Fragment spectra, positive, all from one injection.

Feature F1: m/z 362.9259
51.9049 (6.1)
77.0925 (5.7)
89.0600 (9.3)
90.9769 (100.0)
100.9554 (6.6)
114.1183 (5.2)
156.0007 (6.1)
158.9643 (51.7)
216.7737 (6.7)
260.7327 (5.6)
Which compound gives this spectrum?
Reads as salt cluster ion (C5H5O10Na6+). RT = 1313 s

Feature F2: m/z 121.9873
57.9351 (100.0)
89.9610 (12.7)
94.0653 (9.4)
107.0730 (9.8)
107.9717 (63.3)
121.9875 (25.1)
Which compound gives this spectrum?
Likely inorganic or metal-containing ion. RT = 1315 s

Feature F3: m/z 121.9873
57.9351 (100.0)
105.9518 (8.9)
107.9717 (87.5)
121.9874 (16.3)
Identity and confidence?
Likely inorganic or metal-containing ion. RT = 1326 s

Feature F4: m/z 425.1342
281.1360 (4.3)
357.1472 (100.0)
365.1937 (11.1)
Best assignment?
Ranked ion formulas (unconfirmed): C19H27ClNaO7+ (75% of fragment height). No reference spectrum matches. RT = 1311 s

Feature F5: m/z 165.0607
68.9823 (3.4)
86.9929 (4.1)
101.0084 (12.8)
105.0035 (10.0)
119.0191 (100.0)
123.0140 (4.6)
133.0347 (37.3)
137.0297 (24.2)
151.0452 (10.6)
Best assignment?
Reads as magnesium adduct ion (MgC4H13O5+). RT = 1313 s

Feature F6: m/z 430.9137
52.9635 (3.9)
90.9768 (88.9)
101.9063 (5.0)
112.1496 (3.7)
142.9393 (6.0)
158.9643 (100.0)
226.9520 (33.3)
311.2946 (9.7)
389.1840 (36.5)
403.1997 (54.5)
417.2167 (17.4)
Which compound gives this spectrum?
Reads as salt cluster ion (C6H6O12Na7+). RT = 1311 s

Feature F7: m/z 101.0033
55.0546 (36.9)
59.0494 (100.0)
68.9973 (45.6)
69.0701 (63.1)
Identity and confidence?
Ion formula C2H6NaOS+; adduct and structure open. Another ion of the same compound would help confirm this. RT = 1317 s

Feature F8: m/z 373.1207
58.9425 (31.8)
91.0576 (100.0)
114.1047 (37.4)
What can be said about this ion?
Tentative composition C19H21N2O4S+. RT = 1326 s.
Candidates for C19H20N2O4S [M+H]+, with the chance of each: CN1c2ccc(C3CN(Cc4ccccc4)C(=O)CO3)cc2CS1(=O)=O (48%) | other (52%)
Peak formulas, by exact mass: 91.0576 C4H11S+

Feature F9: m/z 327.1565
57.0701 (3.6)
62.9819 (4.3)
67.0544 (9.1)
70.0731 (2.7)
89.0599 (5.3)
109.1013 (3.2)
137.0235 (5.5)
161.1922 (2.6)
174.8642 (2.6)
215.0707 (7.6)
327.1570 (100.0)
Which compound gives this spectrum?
Tentative composition C18H24NaO4+. RT = 1324 s.
Peak formulas, by exact mass: 327.1570 C18H24NaO4+ precursor | 215.0707 C13H11O3+ | 137.0235 C7H5O3+ | 109.1013 C8H13+ | 67.0544 C5H7+ | 57.0701 C4H9+

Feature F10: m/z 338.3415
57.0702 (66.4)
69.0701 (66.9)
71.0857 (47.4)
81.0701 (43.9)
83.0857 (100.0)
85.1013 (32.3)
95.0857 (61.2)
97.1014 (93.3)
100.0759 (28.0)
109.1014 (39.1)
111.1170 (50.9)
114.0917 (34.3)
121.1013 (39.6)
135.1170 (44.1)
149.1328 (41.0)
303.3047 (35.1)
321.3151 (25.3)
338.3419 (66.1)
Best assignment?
C22H44NO+; most likely C22H43NO as [M+H]+. No structure assigned. RT = 1330 s.
Peak formulas, by exact mass: 338.3419 C22H44NO+ precursor | 321.3151 C22H41O+ | 303.3047 C22H39+ | 149.1328 C11H17+ | 135.1170 C10H15+ | 121.1013 C9H13+ | 114.0917 C6H12NO+ | 111.1170 C8H15+ | 109.1014 C8H13+ | 100.0759 C5H10NO+ | 97.1014 C7H13+ | 95.0857 C7H11+ | 85.1013 C6H13+ | 83.0857 C6H11+ | 81.0701 C6H9+ | 71.0857 C5H11+ | 69.0701 C5H9+ | 57.0702 C4H9+

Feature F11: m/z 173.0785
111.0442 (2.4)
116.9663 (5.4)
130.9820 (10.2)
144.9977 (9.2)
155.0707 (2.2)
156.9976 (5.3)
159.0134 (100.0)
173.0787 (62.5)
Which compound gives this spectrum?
Tentative composition C6H14NaO4+. Another ion of the same compound would help confirm this. Some main peaks are unassigned, so the spectrum may be mixed. RT = 1333 s

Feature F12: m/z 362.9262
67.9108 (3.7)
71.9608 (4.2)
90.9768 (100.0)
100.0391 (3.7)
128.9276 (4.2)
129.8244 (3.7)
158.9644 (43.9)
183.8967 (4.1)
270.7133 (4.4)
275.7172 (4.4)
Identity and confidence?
Likely inorganic or metal-containing ion. RT = 1328 s

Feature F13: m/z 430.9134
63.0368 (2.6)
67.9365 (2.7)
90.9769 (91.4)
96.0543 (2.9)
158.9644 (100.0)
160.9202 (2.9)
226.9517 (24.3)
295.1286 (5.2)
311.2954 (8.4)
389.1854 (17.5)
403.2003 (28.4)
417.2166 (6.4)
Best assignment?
Reads as salt cluster ion (C6H6O12Na7+). RT = 1324 s

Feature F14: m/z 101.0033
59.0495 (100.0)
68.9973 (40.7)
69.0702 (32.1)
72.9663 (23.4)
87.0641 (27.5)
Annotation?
Ion formula C2H6NaOS+; adduct and structure open. Another ion of the same compound would help confirm this. RT = 1327 s

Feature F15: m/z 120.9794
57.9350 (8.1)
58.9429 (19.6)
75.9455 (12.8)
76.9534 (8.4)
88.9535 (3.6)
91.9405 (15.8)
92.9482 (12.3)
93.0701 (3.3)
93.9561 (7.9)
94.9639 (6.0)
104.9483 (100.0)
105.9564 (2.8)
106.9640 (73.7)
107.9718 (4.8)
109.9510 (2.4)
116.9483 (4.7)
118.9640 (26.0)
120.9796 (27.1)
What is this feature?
Likely inorganic or metal-containing ion. RT = 1332 s

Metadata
Mass spectrometer: Q Exactive HF
Preparation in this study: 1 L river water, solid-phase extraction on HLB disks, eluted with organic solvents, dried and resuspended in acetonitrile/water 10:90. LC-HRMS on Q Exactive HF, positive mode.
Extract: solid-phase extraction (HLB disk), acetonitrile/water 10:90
Material: river surface water
Setting: river, Luxembourg monitoring
Method: LC-HRMS Q Exactive HF, positive mode
Study: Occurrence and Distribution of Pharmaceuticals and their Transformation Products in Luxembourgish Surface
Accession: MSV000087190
